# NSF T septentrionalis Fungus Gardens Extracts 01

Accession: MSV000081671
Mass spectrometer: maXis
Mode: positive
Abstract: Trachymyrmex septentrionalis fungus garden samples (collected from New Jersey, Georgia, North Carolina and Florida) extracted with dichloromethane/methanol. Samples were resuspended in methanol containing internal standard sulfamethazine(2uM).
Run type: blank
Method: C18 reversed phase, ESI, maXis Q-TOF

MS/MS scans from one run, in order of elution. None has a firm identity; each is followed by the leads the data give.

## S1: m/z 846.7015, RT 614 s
[283.2615, 78] (C18H35O2+)
[284.2663, 23]
[285.2669, 4]
[301.0628, 2]
[309.2786, 100] (C20H37O2+)
[310.2841, 12]
[311.2909, 2]
[705.5056, 3]
[808.0032, 56]
[808.9997, 5]
[831.6291, 5]
[843.1677, 3]
[843.5533, 3]
[844.0506, 4]
Interpretation: Ion C48H96NO10+, likely [M+NH4]+ of C48H92O10; structure open. Estimated probability 0.87.
Candidates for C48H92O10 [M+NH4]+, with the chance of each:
CCCCCCCCC=CCCCCCCCC(=O)OCCOCCOCCOCCOCCOCCOCCOC(=O)CCCCCCCCCCCCCCC (in silico) 22%
other 78%

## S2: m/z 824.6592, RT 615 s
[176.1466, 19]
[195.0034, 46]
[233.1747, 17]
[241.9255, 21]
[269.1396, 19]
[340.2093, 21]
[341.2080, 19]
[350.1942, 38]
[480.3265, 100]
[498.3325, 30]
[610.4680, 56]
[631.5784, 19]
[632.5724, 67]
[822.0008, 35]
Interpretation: Best ion formula, uncertain: C48H90NO9+. This ion alone may not settle the call.

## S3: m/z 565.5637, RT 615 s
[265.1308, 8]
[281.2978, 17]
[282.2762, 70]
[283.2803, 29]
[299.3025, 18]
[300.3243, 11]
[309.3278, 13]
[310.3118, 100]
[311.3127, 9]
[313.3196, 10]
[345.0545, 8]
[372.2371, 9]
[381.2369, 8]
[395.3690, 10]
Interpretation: Ion formula C36H73N2O2+; adduct and structure open. This scan alone may not settle the call.

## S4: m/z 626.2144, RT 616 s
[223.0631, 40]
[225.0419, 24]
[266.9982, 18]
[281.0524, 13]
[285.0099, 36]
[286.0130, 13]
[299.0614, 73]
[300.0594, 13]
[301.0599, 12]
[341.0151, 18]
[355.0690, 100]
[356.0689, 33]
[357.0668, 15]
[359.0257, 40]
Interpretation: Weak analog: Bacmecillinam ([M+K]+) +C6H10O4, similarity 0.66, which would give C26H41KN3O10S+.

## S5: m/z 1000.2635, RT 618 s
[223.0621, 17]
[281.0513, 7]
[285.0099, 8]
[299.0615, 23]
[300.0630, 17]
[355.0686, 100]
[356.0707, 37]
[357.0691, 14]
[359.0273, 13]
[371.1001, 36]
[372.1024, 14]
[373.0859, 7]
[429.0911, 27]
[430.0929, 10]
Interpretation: Likely siloxane background ion. Estimated probability 0.95.

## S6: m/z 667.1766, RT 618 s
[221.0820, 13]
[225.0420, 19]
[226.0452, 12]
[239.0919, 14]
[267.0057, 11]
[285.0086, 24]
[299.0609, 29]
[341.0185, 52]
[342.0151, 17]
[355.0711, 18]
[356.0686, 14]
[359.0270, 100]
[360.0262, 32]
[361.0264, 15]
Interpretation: Likely siloxane background ion. Estimated probability 0.95.

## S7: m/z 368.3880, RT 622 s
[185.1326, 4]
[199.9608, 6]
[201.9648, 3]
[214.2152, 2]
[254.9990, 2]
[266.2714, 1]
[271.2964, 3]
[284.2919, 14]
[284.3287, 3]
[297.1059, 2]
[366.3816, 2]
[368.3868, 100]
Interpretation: Ion formula C24H50NO+; adduct and structure open. This scan alone may not settle the call.

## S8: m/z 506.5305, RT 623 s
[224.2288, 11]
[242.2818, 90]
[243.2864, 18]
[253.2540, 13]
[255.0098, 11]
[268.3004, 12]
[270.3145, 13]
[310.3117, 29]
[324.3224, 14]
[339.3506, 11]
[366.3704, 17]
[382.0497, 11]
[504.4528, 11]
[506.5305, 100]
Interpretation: Best ion formula, uncertain: C34H68NO+. This scan alone may not settle the call.

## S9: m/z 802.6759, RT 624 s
[183.1436, 7]
[237.2293, 6]
[282.0569, 6]
[283.2616, 100] (C18H35O2+)
[284.2660, 36]
[299.0594, 13]
[309.2795, 94] (C20H37O2+)
[310.2787, 16]
[345.1050, 6]
[451.2510, 6]
[495.3019, 7]
[605.5477, 7]
[631.5624, 30]
[715.5151, 6]
Interpretation: Best ion formula, uncertain: C46H92NO9+. This scan alone may not settle the call. Estimated probability 0.69.
Candidates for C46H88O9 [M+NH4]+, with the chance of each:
CCCCCCCCC=CCCCCCCCC(=O)OCCOCCOCCOCCOCCOCCOC(=O)CCCCCCCCCCCCCCC (in silico) 12%
other 88%

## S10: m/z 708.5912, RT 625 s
[377.3201, 100] (C28H41+)
[378.3233, 30]
[379.3277, 6]
[393.3177, 8]
[523.4700, 46] (C33H63O4+)
[551.5033, 88] (C35H67O4+)
[552.5056, 33]
[553.5078, 8]
[564.5052, 7]
[565.3395, 20]
[566.3530, 8]
[579.3612, 6]
[691.4868, 32]
[692.4888, 11]
Interpretation: Best ion formula, uncertain: C46H78NO4+. This scan alone may not settle the call. Estimated probability 0.77.

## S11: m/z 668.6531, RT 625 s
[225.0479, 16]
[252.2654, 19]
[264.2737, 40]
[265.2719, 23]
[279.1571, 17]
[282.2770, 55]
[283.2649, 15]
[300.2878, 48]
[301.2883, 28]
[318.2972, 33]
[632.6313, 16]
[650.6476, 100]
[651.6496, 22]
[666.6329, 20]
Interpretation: Best ion formula, uncertain: C42H86NO4+.

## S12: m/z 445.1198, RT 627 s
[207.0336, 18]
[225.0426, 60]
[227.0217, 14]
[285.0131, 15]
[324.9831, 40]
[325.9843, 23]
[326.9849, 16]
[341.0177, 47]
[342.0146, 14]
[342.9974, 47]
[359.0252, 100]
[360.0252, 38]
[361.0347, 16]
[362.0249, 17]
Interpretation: Likely siloxane background ion. Estimated probability 0.95.

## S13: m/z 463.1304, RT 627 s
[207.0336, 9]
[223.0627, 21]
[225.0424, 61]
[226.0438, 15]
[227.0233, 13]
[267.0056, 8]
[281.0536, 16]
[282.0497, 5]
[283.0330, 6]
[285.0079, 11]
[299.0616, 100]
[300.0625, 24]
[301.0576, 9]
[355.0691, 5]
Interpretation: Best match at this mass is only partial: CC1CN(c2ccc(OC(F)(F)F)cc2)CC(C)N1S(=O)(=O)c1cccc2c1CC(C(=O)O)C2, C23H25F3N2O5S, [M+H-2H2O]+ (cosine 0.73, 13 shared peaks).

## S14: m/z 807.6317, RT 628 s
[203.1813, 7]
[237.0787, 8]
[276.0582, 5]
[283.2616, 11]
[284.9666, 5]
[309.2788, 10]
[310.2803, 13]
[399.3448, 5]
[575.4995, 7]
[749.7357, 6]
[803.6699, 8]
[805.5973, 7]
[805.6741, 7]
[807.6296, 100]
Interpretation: Best ion formula, uncertain: C46H88NaO9+. This ion alone may not settle the call.

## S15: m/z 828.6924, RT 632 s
[195.0009, 7]
[309.2778, 100] (C20H37O2+)
[310.2825, 29]
[311.2858, 3]
[579.3575, 3]
[631.5660, 3]
[713.4592, 3]
[826.6754, 3]
Interpretation: Tentatively CCCCCCCCC=CCCCCCCCC(=O)OCCOCCOCCOCCOCCOCCOC(=O)CCCCCCCC=CCCCCCCCC or a related isomer (C48H90O9, [M+NH4]+). Likely class: Glycerolipids. Estimated probability 0.62.
Candidates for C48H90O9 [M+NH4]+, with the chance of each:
CCCCCCCCC=CCCCCCCCC(=O)OCCOCCOCCOCCOCCOCCOC(=O)CCCCCCCC=CCCCCCCCC 62%
other 38%

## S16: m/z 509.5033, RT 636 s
[226.2179, 10]
[243.2414, 6]
[253.2698, 7]
[254.2464, 94] (C16H32NO+)
[255.2489, 20]
[271.2744, 9] (C16H35N2O+)
[281.2979, 8]
[282.2787, 100] (C18H36NO+)
[283.2785, 26]
[310.3135, 13]
[506.4755, 6]
[506.5249, 7]
[507.4674, 6]
[507.5427, 7]
Interpretation: Tentatively N-[2-(tetradecanoylamino)ethyl]hexadecanamide, CCCCCCCCCCCCCCCC(=O)NCCNC(=O)CCCCCCCCCCCCC or a related isomer (C32H64N2O2, [M+H]+). This scan alone may not settle the call. Estimated probability 0.68.
Candidates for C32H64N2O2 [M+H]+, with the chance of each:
N-[2-(tetradecanoylamino)ethyl]hexadecanamide, CCCCCCCCCCCCCCCC(=O)NCCNC(=O)CCCCCCCCCCCCC 68%
other 32%

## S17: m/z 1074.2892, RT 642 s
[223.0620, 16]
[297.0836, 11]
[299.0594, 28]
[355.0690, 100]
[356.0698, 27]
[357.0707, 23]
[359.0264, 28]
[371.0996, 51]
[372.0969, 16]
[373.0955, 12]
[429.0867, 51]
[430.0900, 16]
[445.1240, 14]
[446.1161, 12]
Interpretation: Likely siloxane background ion. Estimated probability 0.95.

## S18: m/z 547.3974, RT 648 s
[193.0134, 75] (C9H5O5+)
[193.1340, 5]
[305.1374, 100] (C17H21O5+)
[305.2163, 4]
[306.1363, 6]
[307.1435, 7]
[323.1456, 11]
[484.4941, 4]
[500.5211, 4]
[526.5444, 4]
[544.1230, 6]
[544.4103, 4]
[544.4645, 4]
[545.3692, 6]
Interpretation: Ion C33H55O6+, likely [M+H]+ of C33H54O6; structure open. This scan alone may not settle the call. Estimated probability 0.89.
Candidates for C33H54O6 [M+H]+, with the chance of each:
Tris(2-ethylhexyl)trimellitate, CCCCC(CC)COC(=O)c1ccc(C(=O)OCC(CC)CCCC)c(C(=O)OCC(CC)CCCC)c1 30%
trioctyl benzene-1,2,4-tricarboxylate, CCCCCCCCOC(=O)c1ccc(C(=O)OCCCCCCCC)c(C(=O)OCCCCCCCC)c1 19%
other 51%

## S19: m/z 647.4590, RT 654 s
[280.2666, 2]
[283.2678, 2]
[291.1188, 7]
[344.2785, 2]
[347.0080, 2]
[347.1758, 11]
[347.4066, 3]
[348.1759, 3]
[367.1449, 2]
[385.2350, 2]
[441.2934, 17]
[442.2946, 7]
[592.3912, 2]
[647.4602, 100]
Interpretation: Ion formula C42H64O3P+; adduct and structure open. This scan alone may not settle the call.

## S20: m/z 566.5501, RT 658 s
[282.2790, 100] (C18H36NO+)
[283.2793, 18]
[300.2845, 10]
[310.3110, 52] (C20H40NO+)
[311.3109, 22]
[312.3130, 6]
[328.3238, 5]
[329.3237, 6]
[344.9803, 7]
[378.3635, 5]
[380.9969, 9]
[382.1680, 6]
[476.3863, 7]
[564.3878, 7]
Interpretation: Tentatively the lipid Cer 36:1;O2 (C36H71NO3, [M+H]+). This scan alone may not settle the call. Estimated probability 0.59.

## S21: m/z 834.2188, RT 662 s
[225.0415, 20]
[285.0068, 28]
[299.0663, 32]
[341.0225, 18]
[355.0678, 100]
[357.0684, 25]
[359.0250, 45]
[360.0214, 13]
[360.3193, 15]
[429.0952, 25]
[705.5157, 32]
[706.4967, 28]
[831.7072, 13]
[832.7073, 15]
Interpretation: Likely siloxane background ion. This scan alone may not settle the call. Estimated probability 0.93.

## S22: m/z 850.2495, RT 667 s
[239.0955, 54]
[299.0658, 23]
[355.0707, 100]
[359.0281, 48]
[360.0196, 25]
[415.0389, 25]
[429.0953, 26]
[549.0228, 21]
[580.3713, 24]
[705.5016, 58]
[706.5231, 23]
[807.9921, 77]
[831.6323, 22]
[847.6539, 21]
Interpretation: Likely siloxane background ion. This scan alone may not settle the call. Estimated probability 0.93.

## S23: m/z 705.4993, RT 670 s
[327.0750, 30]
[328.0792, 13]
[439.1973, 8]
[453.2183, 84] (C27H34O4P+)
[454.2241, 16]
[455.2292, 7]
[551.4949, 17]
[563.5065, 6]
[565.3467, 10]
[579.3598, 100] (C36H52O4P+)
[580.3615, 29]
[581.3678, 20]
[703.5167, 6]
[705.4972, 95] (C45H70O4P+ precursor)
Interpretation: Best ion formula, uncertain: C45H70O4P+. Estimated probability 0.64.
Candidates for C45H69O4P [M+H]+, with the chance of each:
tris(4-nonylphenyl) phosphate, CCCCCCCCCc1ccc(OP(=O)(Oc2ccc(CCCCCCCCC)cc2)Oc2ccc(CCCCCCCCC)cc2)cc1 9%
tris(2-nonylphenyl) phosphate, CCCCCCCCCc1ccccc1OP(=O)(Oc1ccccc1CCCCCCCCC)Oc1ccccc1CCCCCCCCC 4%
other 87%

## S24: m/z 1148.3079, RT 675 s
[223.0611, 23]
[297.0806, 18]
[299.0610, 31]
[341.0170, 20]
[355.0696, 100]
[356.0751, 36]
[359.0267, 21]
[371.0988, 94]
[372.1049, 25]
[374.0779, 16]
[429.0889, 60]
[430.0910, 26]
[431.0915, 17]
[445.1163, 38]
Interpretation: Likely siloxane background ion. Estimated probability 0.95.

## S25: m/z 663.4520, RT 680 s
[181.1243, 3]
[219.2106, 3]
[383.1612, 3]
[439.2026, 25] (C26H32O4P+)
[440.2054, 11]
[495.2664, 100] (C30H40O4P+)
[496.2708, 23]
[497.2749, 5]
[513.2855, 4]
[551.3279, 48] (C34H48O4P+)
[552.3361, 12] (C34H49O4P+•)
[553.3235, 4]
[607.3848, 10]
[608.3831, 5]
Interpretation: [M+H]+ of C42H63O4P, probably Tris(2,4-di-tert-butylphenyl)phosphate, CC(C)(C)c1ccc(OP(=O)(Oc2ccc(C(C)(C)C)cc2C(C)(C)C)Oc2ccc(C(C)(C)C)cc2C(C)(C)C)c(C(C)(C)C)c1. Estimated probability 0.82.
Candidates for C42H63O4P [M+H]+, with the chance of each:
Tris(2,4-di-tert-butylphenyl)phosphate, CC(C)(C)c1ccc(OP(=O)(Oc2ccc(C(C)(C)C)cc2C(C)(C)C)Oc2ccc(C(C)(C)C)cc2C(C)(C)C)c(C(C)(C)C)c1 82%
other 18%

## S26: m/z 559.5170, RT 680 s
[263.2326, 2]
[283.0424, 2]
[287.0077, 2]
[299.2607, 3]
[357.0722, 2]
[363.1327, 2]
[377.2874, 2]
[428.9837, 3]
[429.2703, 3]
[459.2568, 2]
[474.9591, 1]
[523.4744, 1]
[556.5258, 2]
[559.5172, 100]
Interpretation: Ion formula C34H68N2NaO2+; adduct and structure open. This ion alone may not settle the call.

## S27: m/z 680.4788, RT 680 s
[439.2007, 7]
[495.2636, 83] (C30H40O4P+)
[496.2728, 20] (C30H41O4P+•)
[497.2675, 4]
[551.3270, 100] (C34H48O4P+)
[552.3281, 36]
[553.3339, 7]
[607.3940, 65]
[608.3947, 26]
[609.3939, 8]
[610.4046, 2]
[663.4528, 16] (C42H64O4P+ loss of NH3)
[664.4543, 5]
Interpretation: [M+NH4]+ of C42H63O4P, probably Tris(2,4-di-tert-butylphenyl)phosphate, CC(C)(C)c1ccc(OP(=O)(Oc2ccc(C(C)(C)C)cc2C(C)(C)C)Oc2ccc(C(C)(C)C)cc2C(C)(C)C)c(C(C)(C)C)c1. Likely class: Organic phosphoric acids and derivatives. Estimated probability 0.80.
Candidates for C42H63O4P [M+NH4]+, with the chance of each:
Tris(2,4-di-tert-butylphenyl)phosphate, CC(C)(C)c1ccc(OP(=O)(Oc2ccc(C(C)(C)C)cc2C(C)(C)C)Oc2ccc(C(C)(C)C)cc2C(C)(C)C)c(C(C)(C)C)c1 80%
other 20%

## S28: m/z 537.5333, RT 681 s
[281.2941, 15] (C18H37N2+)
[282.2781, 100] (C18H36NO+)
[283.2807, 22]
[299.3061, 8] (C18H39N2O+)
[300.3044, 3]
[310.3080, 4]
Interpretation: Tentatively N-[2-(hexadecanoylamino)ethyl]hexadecanamide, CCCCCCCCCCCCCCCC(=O)NCCNC(=O)CCCCCCCCCCCCCCC or a related isomer (C34H68N2O2, [M+H]+). Estimated probability 0.68.
Candidates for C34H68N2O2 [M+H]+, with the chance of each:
N-[2-(hexadecanoylamino)ethyl]hexadecanamide, CCCCCCCCCCCCCCCC(=O)NCCNC(=O)CCCCCCCCCCCCCCC 68%
other 32%

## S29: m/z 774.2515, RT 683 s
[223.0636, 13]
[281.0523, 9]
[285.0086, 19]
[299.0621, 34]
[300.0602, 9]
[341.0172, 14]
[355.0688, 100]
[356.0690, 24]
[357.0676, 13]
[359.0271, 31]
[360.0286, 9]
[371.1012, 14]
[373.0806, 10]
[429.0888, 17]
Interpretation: Likely siloxane background ion. Estimated probability 0.95.
